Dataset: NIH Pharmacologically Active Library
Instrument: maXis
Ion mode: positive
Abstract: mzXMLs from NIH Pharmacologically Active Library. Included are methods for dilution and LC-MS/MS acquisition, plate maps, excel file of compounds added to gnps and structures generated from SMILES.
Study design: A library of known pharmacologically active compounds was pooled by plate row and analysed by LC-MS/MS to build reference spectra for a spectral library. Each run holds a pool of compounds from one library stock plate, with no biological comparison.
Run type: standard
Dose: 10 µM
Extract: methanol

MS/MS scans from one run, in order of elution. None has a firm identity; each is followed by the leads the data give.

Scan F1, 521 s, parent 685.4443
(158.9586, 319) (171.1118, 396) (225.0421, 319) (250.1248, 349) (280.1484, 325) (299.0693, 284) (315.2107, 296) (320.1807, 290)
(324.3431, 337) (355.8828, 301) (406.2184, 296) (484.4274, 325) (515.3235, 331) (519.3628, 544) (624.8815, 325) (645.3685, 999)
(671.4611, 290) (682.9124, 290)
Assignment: Best ion formula, uncertain: C42H63NaO4P+. Another ion of the same compound would help confirm this.

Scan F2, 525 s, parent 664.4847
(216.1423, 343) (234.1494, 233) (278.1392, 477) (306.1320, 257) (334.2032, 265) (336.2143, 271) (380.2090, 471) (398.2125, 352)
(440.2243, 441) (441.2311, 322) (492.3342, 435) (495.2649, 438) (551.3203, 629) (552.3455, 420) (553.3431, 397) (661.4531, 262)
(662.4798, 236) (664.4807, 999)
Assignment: Best ion formula, uncertain: C42H67NO3P+. Another ion of the same compound would help confirm this. Some main peaks are unassigned, so the spectrum may be mixed.

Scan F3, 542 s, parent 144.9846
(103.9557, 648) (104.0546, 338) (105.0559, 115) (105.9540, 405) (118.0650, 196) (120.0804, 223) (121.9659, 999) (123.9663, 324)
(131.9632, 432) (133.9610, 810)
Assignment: Reads as inorganic or metal-containing ion. Estimated probability 0.80.

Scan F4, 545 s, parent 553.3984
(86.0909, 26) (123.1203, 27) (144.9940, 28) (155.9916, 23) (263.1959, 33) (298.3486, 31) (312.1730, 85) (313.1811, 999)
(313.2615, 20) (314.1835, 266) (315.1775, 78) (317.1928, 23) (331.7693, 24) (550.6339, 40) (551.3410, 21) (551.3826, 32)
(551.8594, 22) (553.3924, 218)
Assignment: Best ion formula, uncertain: C30H58NaO5S+. Estimated probability 0.67.
Possible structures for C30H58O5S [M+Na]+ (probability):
- Didodecyl 3,3'-sulphinylbispropionate, CCCCCCCCCCCCOC(=O)CC[S+]([O-])CCC(=O)OCCCCCCCCCCCC: 0.35
- other: 0.65

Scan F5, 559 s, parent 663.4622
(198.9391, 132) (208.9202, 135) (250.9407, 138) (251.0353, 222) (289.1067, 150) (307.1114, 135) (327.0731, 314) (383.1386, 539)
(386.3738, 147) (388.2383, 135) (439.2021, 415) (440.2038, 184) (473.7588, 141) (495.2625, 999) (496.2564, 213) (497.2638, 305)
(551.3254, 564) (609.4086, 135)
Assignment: Ion formula C42H64O4P+; adduct and structure open. A better scan would help confirm this.
